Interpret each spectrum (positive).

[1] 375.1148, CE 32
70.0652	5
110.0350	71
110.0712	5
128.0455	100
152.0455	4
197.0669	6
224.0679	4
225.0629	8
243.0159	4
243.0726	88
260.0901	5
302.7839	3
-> Likely Nc1c(C(=O)NC(CC(=O)O)C(=O)O)ncn1C1OC(CO)C(O)C1O (C13H18N4O9, [M+H]+). Class: Purine nucleosides. RT = 3.1 min.
Possible structures for C13H18N4O9 [M+H]+ (probability): Nc1c(C(=O)NC(CC(=O)O)C(=O)O)ncn1C1OC(CO)C(O)C1O: 0.74; not listed: 0.26
Fragment ions: m/z 70.0652 C4H8N+; m/z 110.0350 C4H4N3O+; m/z 110.0712 C5H8N3+; m/z 128.0455 C4H6N3O2+; m/z 197.0669 C7H9N4O3+; m/z 225.0629 C8H9N4O4+; m/z 243.0726 C8H11N4O5+ from *n1cnc(C(=O)NC(CC(=O)O)C(=O)O)c1N

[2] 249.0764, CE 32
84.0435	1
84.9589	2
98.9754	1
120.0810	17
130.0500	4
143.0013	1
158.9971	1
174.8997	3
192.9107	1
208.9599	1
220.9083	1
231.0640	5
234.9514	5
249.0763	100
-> Small ions: 130.0500 C5H8NO3+. No confident formula. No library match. RT = 3.3 min

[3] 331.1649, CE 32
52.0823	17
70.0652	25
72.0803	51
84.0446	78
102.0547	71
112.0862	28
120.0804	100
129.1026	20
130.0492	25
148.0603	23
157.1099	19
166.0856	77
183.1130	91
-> Likely Phenylalanine, NC(Cc1ccccc1)C(=O)O (C9H11NO2, [2M+H]+). Another ion of the same compound would help confirm this. The spectrum may be mixed. RT = 3.4 min.
Fragment ions: m/z 70.0652 C4H8N+; m/z 72.0803 C4H10N+; m/z 84.0446 C4H6NO+; m/z 102.0547 C4H8NO2+; m/z 120.0804 C8H10N+ phenylalanine immonium; m/z 129.1026 C6H13N2O+; m/z 130.0492 C5H8NO3+; m/z 148.0603 C5H10NO4+; m/z 166.0856 C9H12NO2+; m/z 183.1130 C9H15N2O2+

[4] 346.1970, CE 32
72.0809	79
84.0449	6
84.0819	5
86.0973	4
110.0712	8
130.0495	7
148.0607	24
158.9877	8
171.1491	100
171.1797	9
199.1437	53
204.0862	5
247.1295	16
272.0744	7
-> Tentatively Val-Val-Glu, CC(C)C(N)C(=O)NC(C(=O)NC(CCC(=O)O)C(=O)O)C(C)C or a related isomer (C15H27N3O6, [M+H]+). Class: Polypeptides. RT = 3.4 min.
Possible structures for C15H27N3O6 [M+H]+ (probability): Val-Val-Glu, CC(C)C(N)C(=O)NC(C(=O)NC(CCC(=O)O)C(=O)O)C(C)C: 0.64; not listed: 0.36
Fragment ions: m/z 72.0809 C4H10N+; m/z 84.0449 C4H6NO+; m/z 86.0973 C5H12N+; m/z 110.0712 C5H8N3+; m/z 130.0495 C5H8NO3+; m/z 148.0607 C5H10NO4+; m/z 171.1491 C9H19N2O+; m/z 199.1437 C10H19N2O2+; m/z 204.0862 C8H14NO5+; m/z 247.1295 C10H19N2O5+ loss of C5H9NO

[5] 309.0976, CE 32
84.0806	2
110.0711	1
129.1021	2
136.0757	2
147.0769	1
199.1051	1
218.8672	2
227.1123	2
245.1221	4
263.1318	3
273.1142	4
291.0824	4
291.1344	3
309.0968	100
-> Small ions: 147.0769 C5H11N2O3+, 136.0757 C8H10NO+, 129.1021 C6H13N2O+, 110.0711 C5H8N3+, 84.0806 C5H10N+. Commonly read as 136.0757 (tyrosine immonium), 110.0711 (histidine immonium), 84.0806 (lysine or pipecolate immonium), though other structures fit. No confident formula. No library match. RT = 3.1 min

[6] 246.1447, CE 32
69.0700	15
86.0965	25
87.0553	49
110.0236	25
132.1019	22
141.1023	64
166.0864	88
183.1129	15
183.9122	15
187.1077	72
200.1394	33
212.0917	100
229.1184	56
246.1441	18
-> Ion C10H20N3O4+, likely [M+H]+ of C10H19N3O4; structure open. Class: Carboxylic acids and derivatives. RT = 3.4 min.
Possible structures for C10H19N3O4 [M+H]+ (probability): Asparaginyl-Isoleucine, CCC(C)C(NC(=O)C(N)CC(N)=O)C(=O)O: 0.18; Asn-Leu, CC(C)CC(NC(=O)C(N)CC(N)=O)C(=O)O: 0.04; not listed: 0.78
Fragment ions: m/z 69.0700 C5H9+; m/z 86.0965 C5H12N+; m/z 87.0553 C3H7N2O+; m/z 110.0236 C5H4NO2+; m/z 132.1019 C6H14NO2+; m/z 141.1023 C7H13N2O+; m/z 166.0864 C9H12NO2+ loss of CH8N2O2; m/z 183.1129 C9H15N2O2+ loss of CH5NO2; m/z 187.1077 C8H15N2O3+ loss of C2H5NO; m/z 200.1394 C9H18N3O2+ loss of CH2O2; m/z 229.1184 C10H17N2O4+ loss of NH3; m/z 246.1441 precursor

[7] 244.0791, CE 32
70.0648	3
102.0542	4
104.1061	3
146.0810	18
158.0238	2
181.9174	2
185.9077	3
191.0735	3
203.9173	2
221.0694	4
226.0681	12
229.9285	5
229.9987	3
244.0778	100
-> Losses from the precursor: H2O to 226.0681. Tentative formulas, best first: C8H15NNaO6+, score 0.58. Top candidate: [M+Na]+ of C8H15NO6. If C8H15NNaO6+: fragment formulas: 226.0681 C8H13NNaO5+, 146.0810 C6H12NO3+, 104.1061 C5H14NO+, 102.0542 C4H8NO2+, 70.0648 C4H8N+. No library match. RT = 3.2 min

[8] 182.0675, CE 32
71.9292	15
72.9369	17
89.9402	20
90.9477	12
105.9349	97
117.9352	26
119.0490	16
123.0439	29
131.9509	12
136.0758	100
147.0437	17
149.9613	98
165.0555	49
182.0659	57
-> Ion formula C6H8N5O2+; adduct and structure open. This scan alone may not settle the call. Some main peaks are unassigned, so the spectrum may be mixed. The spectrum may be mixed. RT = 3.1 min

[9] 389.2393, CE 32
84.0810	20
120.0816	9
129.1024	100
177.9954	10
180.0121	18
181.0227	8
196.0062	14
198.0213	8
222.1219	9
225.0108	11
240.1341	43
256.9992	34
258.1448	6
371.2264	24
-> Ion C17H33N4O6+, likely [M+H]+ of C17H32N4O6; structure open. Class: Polypeptides. This scan alone may not settle the call. RT = 3.4 min.
Possible structures for C17H32N4O6 [M+H]+ (probability): Glu-Lys-Leu, CC(C)CC(NC(=O)C(CCCCN)NC(=O)C(N)CCC(=O)O)C(=O)O: 0.14; Glu-Lys-Ile, CCC(C)C(NC(=O)C(CCCCN)NC(=O)C(N)CCC(=O)O)C(=O)O: 0.05; not listed: 0.81
Fragment ions: m/z 84.0810 C5H10N+; m/z 120.0816 C8H10N+; m/z 129.1024 C6H13N2O+; m/z 240.1341 C11H18N3O3+; m/z 258.1448 C11H20N3O4+

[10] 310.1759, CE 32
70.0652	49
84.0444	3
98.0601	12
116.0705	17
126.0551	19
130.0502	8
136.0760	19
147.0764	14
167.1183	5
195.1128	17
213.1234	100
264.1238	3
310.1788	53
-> Tentative formulas, best first: C15H24N3O4+, score 0.81. Top candidate: [M+H]+ of C15H23N3O4. If C15H24N3O4+: peaks explained: 213.1234 C10H17N2O3+, 195.1128 C10H15N2O2+, 167.1183 C9H15N2O+, 147.0764 C5H11N2O3+, 136.0760 C8H10NO+, 130.0502 C5H8NO3+, 126.0551 C6H8NO2+, 116.0705 C5H10NO2+, 98.0601 C5H8NO+, 70.0652 C4H8N+. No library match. RT = 3.3 min

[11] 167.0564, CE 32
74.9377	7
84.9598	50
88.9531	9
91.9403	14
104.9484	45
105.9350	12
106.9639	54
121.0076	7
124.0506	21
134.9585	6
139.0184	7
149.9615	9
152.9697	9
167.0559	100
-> Likely inorganic or metal-containing ion. The spectrum may be mixed. RT = 3.2 min

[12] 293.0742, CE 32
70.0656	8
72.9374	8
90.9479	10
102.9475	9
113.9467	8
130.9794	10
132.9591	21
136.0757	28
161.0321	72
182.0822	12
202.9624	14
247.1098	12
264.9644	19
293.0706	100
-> Losses from the precursor: C5H8O4 to 161.0321. Small ions: 136.0757 C8H10NO+, 70.0656 C4H8N+. Commonly read as 136.0757 (tyrosine immonium), though other structures fit. No confident formula. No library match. RT = 3.4 min

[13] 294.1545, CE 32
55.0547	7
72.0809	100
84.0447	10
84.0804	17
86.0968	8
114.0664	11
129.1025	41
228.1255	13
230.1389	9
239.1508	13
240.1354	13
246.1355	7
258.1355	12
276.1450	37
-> Ion C12H24NO7+, likely [M+H]+ of C12H23NO7; structure open. The spectrum may be mixed. RT = 3.3 min.
Fragment ions: m/z 55.0547 C4H7+; m/z 72.0809 C4H10N+; m/z 84.0447 C4H6NO+; m/z 84.0804 C5H10N+; m/z 86.0968 C5H12N+; m/z 230.1389 C11H20NO4+ loss of CH2O2 + H2O; m/z 276.1450 C12H22NO6+ loss of H2O

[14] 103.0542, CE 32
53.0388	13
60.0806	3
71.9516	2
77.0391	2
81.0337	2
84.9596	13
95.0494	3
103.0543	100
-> Ion formula probably C8H7+. This scan alone may not settle the call. RT = 3.4 min

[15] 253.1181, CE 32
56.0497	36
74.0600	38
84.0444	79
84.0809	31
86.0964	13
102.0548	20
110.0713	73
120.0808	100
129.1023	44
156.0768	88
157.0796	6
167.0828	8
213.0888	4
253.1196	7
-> Ion formula probably C12H17N2O4+. Class: Carboxylic acids and derivatives. The spectrum may be mixed. RT = 3.1 min.
Fragment ions: m/z 56.0497 C3H6N+; m/z 74.0600 C3H8NO+; m/z 84.0444 C4H6NO+; m/z 84.0809 C5H10N+; m/z 86.0964 C5H12N+; m/z 102.0548 C4H8NO2+; m/z 120.0808 C8H10N+; m/z 129.1023 C6H13N2O+; m/z 253.1196 precursor

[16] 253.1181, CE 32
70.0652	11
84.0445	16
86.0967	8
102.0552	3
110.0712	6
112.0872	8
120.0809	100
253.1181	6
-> Tentatively H-Phe-Ser-OH, NC(Cc1ccccc1)C(=O)NC(CO)C(=O)O or a related isomer (C12H16N2O4, [M+H]+). Class: Carboxylic acids and derivatives. RT = 3.3 min.
Possible structures for C12H16N2O4 [M+H]+ (probability): H-Phe-Ser-OH, NC(Cc1ccccc1)C(=O)NC(CO)C(=O)O: 0.68; not listed: 0.32
Fragment ions: m/z 70.0652 C4H8N+; m/z 84.0445 C4H6NO+; m/z 86.0967 C5H12N+; m/z 120.0809 C8H10N+; m/z 253.1181 precursor

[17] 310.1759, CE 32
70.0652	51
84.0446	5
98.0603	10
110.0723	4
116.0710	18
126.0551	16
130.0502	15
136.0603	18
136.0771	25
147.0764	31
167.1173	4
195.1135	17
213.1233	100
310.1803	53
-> Tentative formulas, best first: C15H24N3O4+, score 0.80. Top candidate: [M+H]+ of C15H23N3O4. If C15H24N3O4+: peaks explained: 213.1233 C10H17N2O3+, 195.1135 C10H15N2O2+, 167.1173 C9H15N2O+, 147.0764 C5H11N2O3+, 136.0603 C4H10NO4+, 130.0502 C5H8NO3+, 126.0551 C6H8NO2+, 116.0710 C5H10NO2+, 98.0603 C5H8NO+, 84.0446 C4H6NO+, 70.0652 C4H8N+. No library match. RT = 3.4 min

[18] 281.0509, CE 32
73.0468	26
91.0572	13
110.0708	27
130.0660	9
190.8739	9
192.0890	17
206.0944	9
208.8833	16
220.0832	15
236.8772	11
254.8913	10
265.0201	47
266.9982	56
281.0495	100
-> Likely siloxane background ion. RT = 3.4 min

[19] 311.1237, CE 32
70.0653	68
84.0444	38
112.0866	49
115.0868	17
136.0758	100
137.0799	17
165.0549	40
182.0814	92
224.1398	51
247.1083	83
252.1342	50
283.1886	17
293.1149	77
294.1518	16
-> Likely alpha-Glutamyl-Tyrosine, NC(CCC(=O)O)C(=O)NC(Cc1ccc(O)cc1)C(=O)O or a close isomer (C14H18N2O6, [M+H]+). Class: Carboxylic acids and derivatives. RT = 3.1 min.
Possible structures for C14H18N2O6 [M+H]+ (probability): alpha-Glutamyl-Tyrosine, NC(CCC(=O)O)C(=O)NC(Cc1ccc(O)cc1)C(=O)O: 0.37; not listed: 0.63
Fragment ions: m/z 70.0653 C4H8N+; m/z 84.0444 C4H6NO+; m/z 115.0868 C5H11N2O+; m/z 136.0758 C8H10NO+; m/z 165.0549 C9H9O3+; m/z 182.0814 C9H12NO3+; m/z 247.1083 C13H15N2O3+ loss of CH2O2 + H2O

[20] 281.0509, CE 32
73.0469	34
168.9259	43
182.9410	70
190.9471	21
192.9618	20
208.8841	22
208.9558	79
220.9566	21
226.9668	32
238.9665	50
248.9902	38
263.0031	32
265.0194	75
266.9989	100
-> Likely inorganic or metal-containing ion. The spectrum may be mixed. RT = 3.2 min

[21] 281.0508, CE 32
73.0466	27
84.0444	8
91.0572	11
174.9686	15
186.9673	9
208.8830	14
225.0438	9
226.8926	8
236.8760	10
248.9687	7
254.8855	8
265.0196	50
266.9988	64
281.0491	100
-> Likely siloxane background ion. RT = 3.1 min

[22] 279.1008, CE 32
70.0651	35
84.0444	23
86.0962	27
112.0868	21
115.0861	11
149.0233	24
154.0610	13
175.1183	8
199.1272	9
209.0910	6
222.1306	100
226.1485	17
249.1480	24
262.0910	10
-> Ion formula C10H19N2O5S+; adduct and structure open. This scan alone may not settle the call. RT = 3.3 min

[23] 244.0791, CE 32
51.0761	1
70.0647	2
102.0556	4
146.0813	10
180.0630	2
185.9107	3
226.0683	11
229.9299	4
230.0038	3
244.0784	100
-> Ion C8H15NNaO6+, likely [M+Na]+ of C8H15NO6; structure open. RT = 3.3 min.
Fragment ions: m/z 70.0647 C4H8N+; m/z 102.0556 C4H8NO2+; m/z 146.0813 C6H12NO3+ loss of C2H3NaO3; m/z 180.0630 C7H11NNaO3+ loss of CH2O2 + H2O; m/z 226.0683 C8H13NNaO5+ loss of H2O; m/z 244.0784 precursor

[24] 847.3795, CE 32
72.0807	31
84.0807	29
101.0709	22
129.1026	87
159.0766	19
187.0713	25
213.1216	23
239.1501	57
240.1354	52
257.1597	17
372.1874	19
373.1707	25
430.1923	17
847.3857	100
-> Small ions: 159.0766 C6H11N2O3+, 129.1026 C6H13N2O+, 101.0709 C4H9N2O+, 84.0807 C5H10N+, 72.0807 C4H10N+. Commonly read as 84.0807 (lysine or pipecolate immonium), though other structures fit. No confident formula. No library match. RT = 3.0 min

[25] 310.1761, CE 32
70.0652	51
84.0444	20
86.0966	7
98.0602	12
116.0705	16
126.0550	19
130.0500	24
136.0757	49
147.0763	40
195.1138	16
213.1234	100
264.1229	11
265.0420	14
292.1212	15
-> Tentative formulas, best first: C15H24N3O4+, score 0.67. Top candidate: [M+H]+ of C15H23N3O4. If C15H24N3O4+: assigned ions: 264.1229 C14H18NO4+, 213.1234 C10H17N2O3+, 195.1138 C10H15N2O2+, 147.0763 C5H11N2O3+, 136.0757 C8H10NO+, 130.0500 C5H8NO3+, 126.0550 C6H8NO2+, 116.0705 C5H10NO2+, 98.0602 C5H8NO+, 86.0966 C5H12N+, 84.0444 C4H6NO+, 70.0652 C4H8N+. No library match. The spectrum may be mixed. RT = 3.2 min

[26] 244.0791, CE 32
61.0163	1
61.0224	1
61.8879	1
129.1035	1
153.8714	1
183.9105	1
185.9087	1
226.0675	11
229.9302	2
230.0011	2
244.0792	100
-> Ion formula C8H15NNaO6+; adduct and structure open. This scan alone may not settle the call. RT = 3.4 min

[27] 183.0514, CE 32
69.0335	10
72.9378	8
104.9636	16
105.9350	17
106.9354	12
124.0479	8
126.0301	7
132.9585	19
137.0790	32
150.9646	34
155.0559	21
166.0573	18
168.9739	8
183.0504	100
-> Ion formula C6H7N4O3+; adduct and structure open. This scan alone may not settle the call. The spectrum may be mixed. RT = 3.2 min

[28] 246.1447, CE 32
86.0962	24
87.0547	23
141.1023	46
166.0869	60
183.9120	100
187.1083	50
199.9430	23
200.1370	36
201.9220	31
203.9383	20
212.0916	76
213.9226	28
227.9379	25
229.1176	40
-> Ion C10H20N3O4+, likely [M+H]+ of C10H19N3O4; structure open. RT = 3.3 min

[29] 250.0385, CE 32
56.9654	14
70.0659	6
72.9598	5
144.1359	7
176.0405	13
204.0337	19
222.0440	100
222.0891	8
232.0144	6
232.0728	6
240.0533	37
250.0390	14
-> Reads as calcium adduct ion (CaC10H12NO4+). RT = 3.5 min

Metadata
Organism: Homo sapiens
Mass spectrometer: Thermo Q Exactive HF-X Orbitrap
Sample: material: seminal plasma; birth outcome: Not-live birth; clinical group: normal semen quality; seminal quality: NSQ; chromatography: Reversed phase; Acquity UPLC HSS T3 C18 (100 x 2.1mm, 1.8um)
Dataset: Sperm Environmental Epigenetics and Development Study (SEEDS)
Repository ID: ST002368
